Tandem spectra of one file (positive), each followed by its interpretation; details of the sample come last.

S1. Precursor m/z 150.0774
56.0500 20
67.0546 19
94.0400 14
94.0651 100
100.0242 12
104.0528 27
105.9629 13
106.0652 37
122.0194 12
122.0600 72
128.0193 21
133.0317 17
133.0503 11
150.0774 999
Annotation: Likely formula C6H7N5 ([M+H]+, ion C6H8N5+). RT = 0.4 min

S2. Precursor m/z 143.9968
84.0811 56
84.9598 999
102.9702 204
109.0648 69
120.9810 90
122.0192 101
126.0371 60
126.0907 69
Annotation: Reads as inorganic or metal-containing ion. RT = 0.8 min

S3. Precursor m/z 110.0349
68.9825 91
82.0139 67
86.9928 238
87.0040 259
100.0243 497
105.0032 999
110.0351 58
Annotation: Best ion formula, uncertain: C4H4N3O+. Possibly formed in the source. Much of the strong signal is not assigned to this ion. RT = 0.5 min

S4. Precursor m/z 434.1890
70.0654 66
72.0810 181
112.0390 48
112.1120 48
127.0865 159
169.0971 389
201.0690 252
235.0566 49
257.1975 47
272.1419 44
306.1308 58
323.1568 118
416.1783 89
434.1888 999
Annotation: Likely formula C17H31N5O4S2 ([M+H]+, ion C17H32N5O4S2+). Class: Carboxylic acids and derivatives. RT = 0.4 min.
Peak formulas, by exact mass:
  70.0654 C4H8N+
  72.0810 C4H10N+
  112.0390 C5H6NO2+
  112.1120 C7H14N+
  127.0865 C6H11N2O+
  169.0971 C8H13N2O2+
  257.1975 C12H25N4O2+ loss of C5H7NO2S2
  272.1419 C12H22N3O2S+ loss of C5H10N2O2S
  306.1308 C12H24N3O2S2+ loss of C5H8N2O2
  323.1568 C12H27N4O2S2+ loss of C5H5NO2
  416.1783 C17H30N5O3S2+ loss of H2O
  434.1888 C17H32N5O4S2+ precursor

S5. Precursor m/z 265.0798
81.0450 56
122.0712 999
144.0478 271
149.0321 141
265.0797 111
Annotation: The ion is C10H14N2NaO5+. RT = 0.5 min

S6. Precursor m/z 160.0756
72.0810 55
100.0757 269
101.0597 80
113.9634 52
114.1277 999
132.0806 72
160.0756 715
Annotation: Best ion formula, uncertain: C10H10NO+. RT = 0.5 min

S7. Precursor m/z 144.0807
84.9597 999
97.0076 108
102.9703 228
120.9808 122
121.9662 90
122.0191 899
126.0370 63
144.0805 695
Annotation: Best ion formula, uncertain: C10H10N+. This scan alone may not settle the call. Much of the strong signal is not assigned to this ion. RT = 0.9 min

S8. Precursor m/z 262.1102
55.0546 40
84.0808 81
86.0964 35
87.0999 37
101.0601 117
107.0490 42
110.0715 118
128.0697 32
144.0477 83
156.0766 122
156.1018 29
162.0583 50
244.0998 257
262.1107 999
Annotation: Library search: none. Formula: undetermined. Losses from the precursor: H2O to 244.0998. By mass alone: 156.1018 C8H14NO2+, 110.0715 C5H8N3+, 101.0601 C5H9O2+, 86.0964 C5H12N+, 84.0808 C5H10N+, 55.0546 C4H7+. RT = 0.5 min

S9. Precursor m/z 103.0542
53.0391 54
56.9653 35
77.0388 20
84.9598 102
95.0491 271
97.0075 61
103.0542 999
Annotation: The ion is C8H7+. This scan alone may not settle the call. RT = 0.5 min

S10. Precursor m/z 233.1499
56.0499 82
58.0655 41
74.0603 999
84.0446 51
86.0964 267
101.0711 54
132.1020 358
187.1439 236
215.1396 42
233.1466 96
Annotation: Likely formula C10H20N2O4 ([M+H]+, ion C10H21N2O4+). RT = 0.6 min.
Peak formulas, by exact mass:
  56.0499 C3H6N+ loss of C7H15NO4
  58.0655 C3H8N+ loss of C7H13NO4
  74.0603 C3H8NO+ loss of C7H13NO3
  84.0446 C4H6NO+ loss of C6H15NO3
  86.0964 C5H12N+ loss of C5H9NO4
  101.0711 C4H9N2O+ loss of C6H12O3
  132.1020 C6H14NO2+ loss of C4H7NO2
  187.1439 C9H19N2O2+ loss of CH2O2
  215.1396 C10H19N2O3+ loss of H2O
Candidates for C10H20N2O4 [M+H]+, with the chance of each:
  Threonylleucine, CC(C)CC(NC(=O)C(N)C(C)O)C(=O)O 0.30
  Thr-Ile, CCC(C)C(NC(=O)C(N)C(C)O)C(=O)O 0.10
  not listed 0.60

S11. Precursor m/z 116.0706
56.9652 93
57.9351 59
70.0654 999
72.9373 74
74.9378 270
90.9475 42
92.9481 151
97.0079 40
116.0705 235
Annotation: [M+H]+ of C5H9NO2; best candidate, uncertain: Proline, O=C(O)C1CCCN1. Class: Carboxylic acids and derivatives. RT = 0.7 min.
Peak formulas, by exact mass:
  70.0654 C4H8N+ loss of CH2O2
  116.0705 C5H10NO2+ precursor
Candidates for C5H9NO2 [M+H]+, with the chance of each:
  Proline, O=C(O)C1CCCN1 0.66
  not listed 0.34

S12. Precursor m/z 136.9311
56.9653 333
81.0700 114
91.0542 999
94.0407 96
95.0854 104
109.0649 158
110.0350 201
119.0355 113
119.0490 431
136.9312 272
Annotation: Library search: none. Formula: undetermined. Losses from the precursor: HPO3 to 56.9653. RT = 0.7 min

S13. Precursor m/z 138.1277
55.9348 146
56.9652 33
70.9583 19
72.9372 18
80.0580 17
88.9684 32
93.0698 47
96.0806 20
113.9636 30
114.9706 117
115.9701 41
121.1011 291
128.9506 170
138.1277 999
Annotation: The ion is C9H16N+. This scan alone may not settle the call. RT = 0.8 min

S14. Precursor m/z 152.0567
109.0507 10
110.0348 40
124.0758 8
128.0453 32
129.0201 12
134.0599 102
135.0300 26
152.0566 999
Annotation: The ion is C5H6N5O+. RT = 0.4 min

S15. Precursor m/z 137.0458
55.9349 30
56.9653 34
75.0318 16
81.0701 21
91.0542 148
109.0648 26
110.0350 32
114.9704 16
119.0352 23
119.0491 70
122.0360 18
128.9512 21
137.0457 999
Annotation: Best ion formula, uncertain: C5H5N4O+. This scan alone may not settle the call. RT = 0.7 min

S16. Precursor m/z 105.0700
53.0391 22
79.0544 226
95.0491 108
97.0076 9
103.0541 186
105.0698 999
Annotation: The ion is C8H9+. RT = 0.7 min

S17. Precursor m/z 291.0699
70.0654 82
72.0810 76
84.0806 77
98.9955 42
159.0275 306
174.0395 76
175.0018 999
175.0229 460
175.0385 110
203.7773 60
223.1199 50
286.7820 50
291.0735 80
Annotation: Best ion formula, uncertain: C10H12N4NaO5+. RT = 0.5 min.
Peak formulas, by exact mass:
  70.0654 C4H8N+
  72.0810 C4H10N+
  84.0806 C5H10N+
  98.9955 C4N2Na+ loss of C6H12N2O5
  159.0275 C5H4N4NaO+ loss of C5H8O4
  174.0395 C6H8NO5+ loss of C4H4N3Na
  175.0229 C5H4N4NaO2+ loss of C5H8O3
  175.0385 C8H5N3O2+•
Candidates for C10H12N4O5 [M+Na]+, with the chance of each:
  Inosine, O=c1nc[nH]c2c1ncn2C1OC(CO)C(O)C1O 0.17
  O=c1[nH]c(=O)c2ncn(C3CC(O)C(CO)O3)c2[nH]1 0.06
  O=c1c2ncn(C3CC(O)C(CO)O3)c2ncn1O 0.04
  not listed 0.73

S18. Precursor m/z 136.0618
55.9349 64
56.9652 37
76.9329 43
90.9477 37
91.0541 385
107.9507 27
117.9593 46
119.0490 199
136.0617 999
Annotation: The ion is C5H6N5+. RT = 0.7 min

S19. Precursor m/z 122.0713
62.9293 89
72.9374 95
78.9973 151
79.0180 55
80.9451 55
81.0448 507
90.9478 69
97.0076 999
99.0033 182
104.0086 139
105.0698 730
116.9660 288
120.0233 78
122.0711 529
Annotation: The ion is C6H8N3+. This scan alone may not settle the call. RT = 0.7 min

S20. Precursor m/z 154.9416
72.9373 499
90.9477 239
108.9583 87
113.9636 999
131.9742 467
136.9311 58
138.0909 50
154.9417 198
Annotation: Reads as inorganic or metal-containing ion. RT = 0.6 min

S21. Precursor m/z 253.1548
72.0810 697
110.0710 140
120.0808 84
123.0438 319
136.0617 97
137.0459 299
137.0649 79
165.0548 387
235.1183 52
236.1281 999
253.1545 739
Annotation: Likely N-(4-aminobutyl)-3-(3,4-dihydroxyphenyl)propanimidic acid, NCCCCNC(=O)CCc1ccc(O)c(O)c1 (C13H20N2O3, [M+H]+). RT = 0.5 min.
Peak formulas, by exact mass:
  72.0810 C4H10N+ (piece *CCCCN)
  120.0808 C8H10N+ loss of C5H11NO3
  123.0438 C7H7O2+ (piece *Cc1ccc(O)c(O)c1)
  165.0548 C9H9O3+ (piece *C(=O)CCc1ccc(O)c(O)c1)
  236.1281 C13H18NO3+ loss of NH3
  253.1545 C13H21N2O3+ precursor
Candidates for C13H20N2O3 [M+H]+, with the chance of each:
  N-(4-aminobutyl)-3-(3,4-dihydroxyphenyl)propanimidic acid, NCCCCNC(=O)CCc1ccc(O)c(O)c1 0.75
  not listed 0.25

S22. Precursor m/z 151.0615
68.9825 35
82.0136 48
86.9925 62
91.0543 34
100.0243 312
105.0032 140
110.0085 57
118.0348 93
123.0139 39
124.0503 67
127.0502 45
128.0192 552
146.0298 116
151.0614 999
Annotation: Best ion formula, uncertain: C6H7N4O+. This scan alone may not settle the call. Much of the strong signal is not assigned to this ion. RT = 0.4 min

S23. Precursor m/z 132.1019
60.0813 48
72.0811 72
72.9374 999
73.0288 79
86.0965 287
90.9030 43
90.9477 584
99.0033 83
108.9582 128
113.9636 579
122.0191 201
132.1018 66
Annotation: The ion is C6H14NO2+. Much of the strong signal is not assigned to this ion. RT = 0.7 min

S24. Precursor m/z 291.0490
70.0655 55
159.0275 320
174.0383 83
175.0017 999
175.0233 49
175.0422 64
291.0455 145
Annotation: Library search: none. Tentative formulas, best first: C8H12N4O6P+, score 0.28. By mass alone: 70.0655 C4H8N+. RT = 0.4 min

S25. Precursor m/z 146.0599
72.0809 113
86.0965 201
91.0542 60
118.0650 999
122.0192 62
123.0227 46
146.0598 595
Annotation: The ion is C9H8NO+. Class: Indoles and derivatives. This scan alone may not settle the call. RT = 0.9 min.
Peak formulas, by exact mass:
  91.0542 C7H7+ loss of C2HNO
  118.0650 C8H8N+ loss of CO
  146.0598 C9H8NO+ precursor

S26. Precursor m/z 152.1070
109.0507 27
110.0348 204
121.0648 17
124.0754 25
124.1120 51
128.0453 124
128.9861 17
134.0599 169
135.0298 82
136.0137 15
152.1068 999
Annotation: Best ion formula, uncertain: C9H14NO+. This scan alone may not settle the call. RT = 0.5 min

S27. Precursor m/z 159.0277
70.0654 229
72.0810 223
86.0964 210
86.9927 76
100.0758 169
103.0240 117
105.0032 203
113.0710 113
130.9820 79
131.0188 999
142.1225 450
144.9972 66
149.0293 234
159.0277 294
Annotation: Best ion formula, uncertain: C5H4N4NaO+. Another ion of the same compound would help confirm this. Much of the strong signal is not assigned to this ion. RT = 0.4 min

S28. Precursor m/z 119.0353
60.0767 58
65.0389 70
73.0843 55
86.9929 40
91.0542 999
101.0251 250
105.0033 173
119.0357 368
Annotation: The ion is C5H3N4+. Another ion of the same compound would help confirm this. RT = 0.4 min

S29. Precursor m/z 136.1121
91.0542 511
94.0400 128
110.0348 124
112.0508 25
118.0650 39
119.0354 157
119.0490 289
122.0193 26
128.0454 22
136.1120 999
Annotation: The ion is C9H14N+. RT = 0.5 min

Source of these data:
Source given for the study: environmental samples
Mass spectrometer: Q Exactive
Study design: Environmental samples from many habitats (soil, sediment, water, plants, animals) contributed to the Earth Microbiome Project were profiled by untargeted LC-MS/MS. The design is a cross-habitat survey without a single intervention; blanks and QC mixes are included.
This injection: method: C18 reversed-phase, positive mode, Q Exactive DDA
Dataset: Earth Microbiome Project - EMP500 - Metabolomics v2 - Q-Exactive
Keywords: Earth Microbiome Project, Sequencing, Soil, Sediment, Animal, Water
